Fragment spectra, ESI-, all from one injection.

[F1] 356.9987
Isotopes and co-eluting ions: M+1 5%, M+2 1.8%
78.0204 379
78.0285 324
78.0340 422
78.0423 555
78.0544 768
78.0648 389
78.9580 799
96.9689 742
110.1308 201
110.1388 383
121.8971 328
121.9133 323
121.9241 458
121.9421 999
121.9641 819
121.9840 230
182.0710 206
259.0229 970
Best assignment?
Best ion formula, uncertain: C6H15O13P2-. The call may need more than this one scan. Much of the strong signal is not assigned to this ion. Retention 798 s.

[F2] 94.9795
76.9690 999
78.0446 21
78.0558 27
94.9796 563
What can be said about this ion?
Reads as inorganic or metal-containing ion. Confidence 0.80. Retention 1305 s.

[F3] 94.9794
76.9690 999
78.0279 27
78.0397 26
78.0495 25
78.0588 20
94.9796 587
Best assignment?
Reads as inorganic or metal-containing ion. Confidence 0.80. Retention 543 s.

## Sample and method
Species: Mus musculus
Acquired on: Thermo Q Exactive HF hybrid Orbitrap
Material: cultured cells
Treatment: vehicle (control)
Run details: vehicle: Vehicle; chromatography: HILIC; SeQuant ZIC- pHILIC (150 x 2.1mm, 5um)
Data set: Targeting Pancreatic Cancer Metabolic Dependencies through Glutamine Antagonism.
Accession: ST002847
